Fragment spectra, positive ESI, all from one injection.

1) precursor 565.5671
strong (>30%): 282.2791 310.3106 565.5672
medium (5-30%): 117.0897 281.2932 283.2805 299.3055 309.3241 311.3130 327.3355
[M+H]+ of C36H72N2O2; probably N-[2-(hexadecanoylamino)ethyl]octadecanamide, CCCCCCCCCCCCCCCCCC(=O)NCCNC(=O)CCCCCCCCCCCCCCC or a near isomer. Observed at 9.0 min.
Possible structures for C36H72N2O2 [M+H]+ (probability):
  N-[2-(hexadecanoylamino)ethyl]octadecanamide, CCCCCCCCCCCCCCCCCC(=O)NCCNC(=O)CCCCCCCCCCCCCCC: 0.72
  other: 0.28
Fragment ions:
  117.0897: C6H13O2+
  281.2932: C18H37N2+
  282.2791: C18H36NO+
  299.3055: C18H39N2O+
  310.3106: C20H40NO+
  327.3355: C20H43N2O+
  565.5672: C36H73N2O2+ (precursor)

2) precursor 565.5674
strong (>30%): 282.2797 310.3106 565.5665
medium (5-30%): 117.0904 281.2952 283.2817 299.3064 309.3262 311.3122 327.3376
Composition C36H73N2O2+; not identified further. Observed at 9.0 min.

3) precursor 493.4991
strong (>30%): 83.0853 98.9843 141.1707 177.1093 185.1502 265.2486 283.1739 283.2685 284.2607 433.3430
Low-mass fragments fit 83.0853 C6H11+. Formula: undetermined. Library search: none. Observed at 8.5 min.

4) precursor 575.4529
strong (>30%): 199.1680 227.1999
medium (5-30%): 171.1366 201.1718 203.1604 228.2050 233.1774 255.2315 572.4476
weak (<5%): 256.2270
Tentative composition C32H63O8+. A better scan would help confirm this. Observed at 8.7 min.
Fragment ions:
  171.1366: C10H19O2+
  199.1680: C12H23O2+
  227.1999: C14H27O2+
  255.2315: C16H31O2+

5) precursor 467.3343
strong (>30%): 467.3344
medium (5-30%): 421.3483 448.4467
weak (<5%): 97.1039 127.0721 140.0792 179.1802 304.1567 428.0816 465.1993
Tentative composition C27H47O6+. A better scan would help confirm this. Observed at 8.5 min.

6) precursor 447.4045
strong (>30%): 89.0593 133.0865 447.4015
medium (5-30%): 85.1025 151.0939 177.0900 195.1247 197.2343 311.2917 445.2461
Tentative composition C26H55O5+. Observed at 8.5 min.
Possible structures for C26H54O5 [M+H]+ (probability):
  2-[2-[2-(2-octadecoxyethoxy)ethoxy]ethoxy]ethanol, CCCCCCCCCCCCCCCCCCOCCOCCOCCOCCO: 0.31
  other: 0.69

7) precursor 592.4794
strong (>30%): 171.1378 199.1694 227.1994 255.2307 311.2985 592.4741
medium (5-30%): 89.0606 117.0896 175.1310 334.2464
Tentative composition C32H66NO8+. A better scan would help confirm this. Observed at 8.7 min.
Fragment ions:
  171.1378: C10H19O2+
  199.1694: C12H23O2+
  227.1994: C14H27O2+
  255.2307: C16H31O2+
  592.4741: C32H66NO8+ (precursor)

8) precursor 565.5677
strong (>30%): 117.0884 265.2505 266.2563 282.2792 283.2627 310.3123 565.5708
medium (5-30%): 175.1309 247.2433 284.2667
Formula: undetermined. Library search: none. Observed at 8.9 min.

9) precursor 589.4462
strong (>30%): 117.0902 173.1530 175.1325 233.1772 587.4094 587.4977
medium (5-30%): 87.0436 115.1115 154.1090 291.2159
Tentative composition C36H61O6+. Observed at 8.6 min.
Fragment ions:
  87.0436: C4H7O2+
  115.1115: C7H15O+
  117.0902: C6H13O2+
  173.1530: C10H21O2+
  175.1325: C9H19O3+
  291.2159: C15H31O5+

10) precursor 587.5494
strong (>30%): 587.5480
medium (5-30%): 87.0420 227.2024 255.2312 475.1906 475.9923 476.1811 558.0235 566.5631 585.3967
Tentative composition C36H72N2NaO2+. Another ion of the same compound would help confirm this. Observed at 9.0 min.

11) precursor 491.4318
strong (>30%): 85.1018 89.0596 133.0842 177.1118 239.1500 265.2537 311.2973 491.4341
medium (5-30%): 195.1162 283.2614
Low-mass fragments fit 89.0596 C4H9O2+. Often a marker: 89.0596 (polyethylene glycol unit); isomers are possible. Formula: undetermined. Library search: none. Observed at 8.5 min.

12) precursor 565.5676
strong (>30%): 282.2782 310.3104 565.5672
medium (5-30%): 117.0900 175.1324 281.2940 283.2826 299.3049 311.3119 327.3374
[M+H]+ of C36H72N2O2; probably N-[2-(hexadecanoylamino)ethyl]octadecanamide, CCCCCCCCCCCCCCCCCC(=O)NCCNC(=O)CCCCCCCCCCCCCCC or a near isomer. Class: Fatty Acyls. Observed at 9.0 min.
Possible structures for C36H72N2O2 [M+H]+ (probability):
  N-[2-(hexadecanoylamino)ethyl]octadecanamide, CCCCCCCCCCCCCCCCCC(=O)NCCNC(=O)CCCCCCCCCCCCCCC: 0.78
  other: 0.22
Fragment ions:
  117.0900: C6H13O2+
  281.2940: C18H37N2+
  282.2782: C18H36NO+
  299.3049: C18H39N2O+
  310.3104: C20H40NO+
  565.5672: C36H73N2O2+ (precursor)

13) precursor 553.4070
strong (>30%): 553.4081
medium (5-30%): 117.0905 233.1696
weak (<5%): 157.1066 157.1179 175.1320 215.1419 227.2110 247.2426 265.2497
Tentative composition C30H58NaO7+. Another ion of the same compound would help confirm this. Observed at 8.7 min.

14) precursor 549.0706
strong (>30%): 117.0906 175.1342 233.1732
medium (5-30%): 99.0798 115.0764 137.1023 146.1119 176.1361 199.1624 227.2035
Low-mass fragments fit 117.0906 C6H13O2+, 99.0798 C6H11O+. Formula: undetermined. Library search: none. Observed at 8.7 min.

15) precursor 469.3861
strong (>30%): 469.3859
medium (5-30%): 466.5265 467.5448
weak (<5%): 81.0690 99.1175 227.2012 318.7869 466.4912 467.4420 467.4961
Tentative composition C26H54NaO5+. Another ion of the same compound would help confirm this. Observed at 8.5 min.

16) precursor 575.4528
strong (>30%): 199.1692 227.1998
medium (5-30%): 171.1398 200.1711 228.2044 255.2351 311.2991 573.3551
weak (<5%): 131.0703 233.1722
Tentative composition C32H63O8+. A better scan would help confirm this. Observed at 8.7 min.
Fragment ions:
  131.0703: C6H11O3+
  199.1692: C12H23O2+
  227.1998: C14H27O2+

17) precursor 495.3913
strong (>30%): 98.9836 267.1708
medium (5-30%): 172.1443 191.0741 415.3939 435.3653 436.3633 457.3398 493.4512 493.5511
Formula: undetermined. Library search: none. Observed at 8.8 min.

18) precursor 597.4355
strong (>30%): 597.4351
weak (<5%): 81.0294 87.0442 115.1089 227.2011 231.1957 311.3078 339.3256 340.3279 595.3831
Tentative composition C34H61O8+. Observed at 8.6 min.

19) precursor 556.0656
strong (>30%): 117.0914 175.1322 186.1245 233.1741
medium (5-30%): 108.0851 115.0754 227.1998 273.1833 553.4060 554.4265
Low-mass fragments fit 115.0754 C6H11O2+. Formula: undetermined. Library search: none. Observed at 8.8 min.

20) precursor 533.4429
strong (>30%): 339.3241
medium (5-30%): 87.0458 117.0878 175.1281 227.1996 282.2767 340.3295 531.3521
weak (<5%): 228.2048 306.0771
Tentative composition C30H61O7+. A better scan would help confirm this. Observed at 8.6 min.
Possible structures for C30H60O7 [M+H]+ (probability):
  CCCCCCCCCCCCCCCCCCCC(=O)OCCOCCOCCOCCOCCO (in silico): 0.13
  other: 0.87
Fragment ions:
  227.1996: C14H27O2+
  339.3241: C22H43O2+ (C8H18O5 lost)

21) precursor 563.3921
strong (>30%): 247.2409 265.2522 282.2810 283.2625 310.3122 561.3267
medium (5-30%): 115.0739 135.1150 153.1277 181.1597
Tentative composition C33H55O7+. A better scan would help confirm this. Observed at 8.8 min.

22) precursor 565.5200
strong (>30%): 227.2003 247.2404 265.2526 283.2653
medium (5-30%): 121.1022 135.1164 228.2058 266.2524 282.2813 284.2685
Composition C36H69O4+; not identified further. Class: Fatty Acyls. Observed at 8.6 min.
Fragment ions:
  135.1164: C10H15+
  227.2003: C14H27O2+
  247.2404: C18H31+
  265.2526: C18H33O+

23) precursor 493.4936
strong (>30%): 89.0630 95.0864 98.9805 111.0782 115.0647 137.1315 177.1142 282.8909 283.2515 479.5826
Low-mass fragments fit 137.1315 C10H17+. Formula: undetermined. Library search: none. Observed at 8.4 min.

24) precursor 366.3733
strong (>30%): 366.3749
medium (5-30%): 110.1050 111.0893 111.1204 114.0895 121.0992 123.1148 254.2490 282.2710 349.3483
Formula: undetermined. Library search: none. Observed at 8.9 min.

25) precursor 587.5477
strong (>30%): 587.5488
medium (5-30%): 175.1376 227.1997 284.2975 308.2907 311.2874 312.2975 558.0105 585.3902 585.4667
Tentative composition C36H72N2NaO2+. Another ion of the same compound would help confirm this. Observed at 9.0 min.

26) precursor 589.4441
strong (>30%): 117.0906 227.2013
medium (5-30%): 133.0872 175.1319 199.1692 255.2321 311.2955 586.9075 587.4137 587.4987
Tentative composition C36H61O6+. A better scan would help confirm this. Observed at 8.6 min.

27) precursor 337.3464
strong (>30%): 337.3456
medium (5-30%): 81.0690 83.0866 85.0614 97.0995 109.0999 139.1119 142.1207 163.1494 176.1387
Tentative composition C23H45O+. A better scan would help confirm this. Observed at 8.6 min.

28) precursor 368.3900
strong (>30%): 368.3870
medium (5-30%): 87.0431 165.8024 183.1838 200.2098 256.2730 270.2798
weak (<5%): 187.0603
Tentative composition C24H50NO+. A better scan would help confirm this. Observed at 8.8 min.

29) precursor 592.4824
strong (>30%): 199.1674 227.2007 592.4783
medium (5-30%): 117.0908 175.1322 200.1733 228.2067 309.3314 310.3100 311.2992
Low-mass fragments fit 117.0908 C6H13O2+. Formula: undetermined. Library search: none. Observed at 8.7 min.

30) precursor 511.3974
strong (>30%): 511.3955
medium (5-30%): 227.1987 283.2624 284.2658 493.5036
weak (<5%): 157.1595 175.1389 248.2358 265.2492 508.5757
Tentative composition C28H56NaO6+. A better scan would help confirm this. Observed at 8.7 min.

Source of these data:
Source: Homo sapiens
Mass spectrometer: maXis
Study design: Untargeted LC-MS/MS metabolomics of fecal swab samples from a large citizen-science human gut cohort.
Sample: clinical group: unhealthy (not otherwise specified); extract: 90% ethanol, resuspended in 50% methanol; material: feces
Title: AmericanGut3K dataset
